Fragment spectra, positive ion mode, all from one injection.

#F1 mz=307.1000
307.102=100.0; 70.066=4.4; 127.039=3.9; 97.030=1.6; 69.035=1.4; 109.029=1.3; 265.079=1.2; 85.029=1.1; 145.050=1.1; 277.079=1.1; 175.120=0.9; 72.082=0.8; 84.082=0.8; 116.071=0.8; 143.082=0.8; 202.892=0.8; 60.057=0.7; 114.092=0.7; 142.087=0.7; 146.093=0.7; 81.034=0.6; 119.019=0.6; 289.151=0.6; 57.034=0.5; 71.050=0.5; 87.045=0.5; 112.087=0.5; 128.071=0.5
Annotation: Small ions: 146.093 C5H12N3O2+, 145.050 C6H9O4+, 142.087 C7H12NO2+, 128.071 C6H10NO2+, 127.039 C6H7O3+, 116.071 C5H10NO2+, 112.087 C5H10N3+, 71.050 C4H7O+. Energy setting: 27.5.

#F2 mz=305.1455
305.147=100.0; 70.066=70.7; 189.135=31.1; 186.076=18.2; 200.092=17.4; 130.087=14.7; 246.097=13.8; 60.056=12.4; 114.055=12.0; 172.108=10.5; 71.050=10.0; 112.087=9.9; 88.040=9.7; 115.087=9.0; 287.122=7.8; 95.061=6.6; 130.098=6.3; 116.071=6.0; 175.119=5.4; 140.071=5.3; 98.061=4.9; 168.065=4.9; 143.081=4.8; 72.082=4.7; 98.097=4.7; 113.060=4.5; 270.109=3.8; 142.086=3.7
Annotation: Likely formula C11H20N4O6 ([M+H]+, ion C11H21N4O6+). Energy setting: 27.5.
Annotated peaks: m/z 70.066 C4H8N+ | m/z 71.050 C4H7O+ | m/z 72.082 C4H10N+ | m/z 88.040 C3H6NO2+ | m/z 95.061 C5H7N2+ | m/z 98.061 C5H8NO+ | m/z 98.097 C6H12N+ | m/z 112.087 C5H10N3+ | m/z 113.060 C6H9O2+ | m/z 114.055 C5H8NO2+ | m/z 115.087 C5H11N2O+ | m/z 116.071 C5H10NO2+ | m/z 130.087 C6H12NO2+ | m/z 130.098 C5H12N3O+ | m/z 140.071 C7H10NO2+ | m/z 142.086 C7H12NO2+ | m/z 143.081 C6H11N2O2+ | m/z 168.065 C8H10NO3+ | m/z 172.108 C7H14N3O2+ | m/z 175.119 C6H15N4O2+ | m/z 186.076 C8H12NO4+ | m/z 189.135 C7H17N4O2+ | m/z 200.092 C9H14NO4+ | m/z 246.097 C10H16NO6+ loss of CH5N3 | m/z 270.109 C11H16N3O5+ loss of H2O + NH3 | m/z 305.147 C11H21N4O6+ (precursor)

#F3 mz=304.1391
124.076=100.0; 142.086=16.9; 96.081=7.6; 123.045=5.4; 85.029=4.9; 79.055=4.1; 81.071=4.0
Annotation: Likely formula C13H21NO7 ([M+H]+, ion C13H22NO7+). Energy setting: 27.5.
Annotated peaks: m/z 79.055 C6H7+ | m/z 81.071 C6H9+ | m/z 85.029 C4H5O2+ | m/z 96.081 C6H10N+ | m/z 123.045 C7H7O2+ | m/z 124.076 C7H10NO+ | m/z 142.086 C7H12NO2+

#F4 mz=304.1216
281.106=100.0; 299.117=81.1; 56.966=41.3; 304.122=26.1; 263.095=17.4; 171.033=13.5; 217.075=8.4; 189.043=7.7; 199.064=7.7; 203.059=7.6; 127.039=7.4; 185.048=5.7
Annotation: Probably not a sample metabolite as such: calcium adduct ion, CaC15H22NO3+. Energy setting: 27.5.

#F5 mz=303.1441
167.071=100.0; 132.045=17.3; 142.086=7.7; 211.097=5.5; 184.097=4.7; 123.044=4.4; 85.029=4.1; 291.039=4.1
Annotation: Likely formula C14H22O7 ([M+H]+, ion C14H23O7+). Energy setting: 27.5.
Annotated peaks: m/z 85.029 C4H5O2+ | m/z 123.044 C7H7O2+ | m/z 167.071 C9H11O3+ | m/z 211.097 C11H15O4+ loss of C3H8O3

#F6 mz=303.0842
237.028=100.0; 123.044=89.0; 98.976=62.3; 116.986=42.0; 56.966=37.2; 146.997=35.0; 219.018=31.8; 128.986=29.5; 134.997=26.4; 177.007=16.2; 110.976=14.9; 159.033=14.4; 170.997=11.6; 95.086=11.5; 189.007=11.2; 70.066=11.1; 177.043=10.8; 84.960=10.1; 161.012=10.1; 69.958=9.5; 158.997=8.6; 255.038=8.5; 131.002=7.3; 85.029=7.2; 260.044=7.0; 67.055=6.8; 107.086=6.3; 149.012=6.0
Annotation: Small ions: 123.044 C7H7O2+, 107.086 C8H11+, 95.086 C7H11+, 85.029 C4H5O2+. Energy setting: 27.5.

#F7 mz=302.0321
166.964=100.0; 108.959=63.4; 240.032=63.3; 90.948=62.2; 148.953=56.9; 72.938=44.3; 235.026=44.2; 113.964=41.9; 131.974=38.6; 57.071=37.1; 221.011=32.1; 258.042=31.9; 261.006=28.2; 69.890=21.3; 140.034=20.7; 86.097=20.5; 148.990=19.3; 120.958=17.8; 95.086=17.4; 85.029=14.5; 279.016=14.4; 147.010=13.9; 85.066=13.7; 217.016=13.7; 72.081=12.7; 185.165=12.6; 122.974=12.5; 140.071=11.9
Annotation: Probably not a sample metabolite as such: iron adduct ion, FeC10H16NO6+. Energy setting: 27.5.

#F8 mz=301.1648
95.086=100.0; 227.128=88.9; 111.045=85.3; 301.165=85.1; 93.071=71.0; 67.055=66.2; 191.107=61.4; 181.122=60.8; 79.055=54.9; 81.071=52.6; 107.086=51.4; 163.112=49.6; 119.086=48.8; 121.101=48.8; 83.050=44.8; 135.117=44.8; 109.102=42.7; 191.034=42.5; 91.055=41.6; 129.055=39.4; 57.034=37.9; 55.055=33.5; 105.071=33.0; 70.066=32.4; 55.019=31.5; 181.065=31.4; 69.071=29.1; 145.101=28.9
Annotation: Mass differences fit C6H12O6 to 121.101. Small ions: 163.112 C11H15O+, 135.117 C10H15+, 129.055 C6H9O3+, 121.101 C9H13+, 119.086 C9H11+, 111.045 C6H7O2+, 109.102 C8H13+, 107.086 C8H11+, 105.071 C8H9+, 95.086 C7H11+, 93.071 C7H9+, 91.055 C7H7+, 83.050 C5H7O+, 81.071 C6H9+. Possible markers: 91.055 (benzyl or tropylium). Energy setting: 27.5.

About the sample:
Study organism: Macadamia ternifolia
Acquired on: Q Exactive
Project: Reference metabolome of Macadamia ternifolia, several tissues, redundant spectra removed
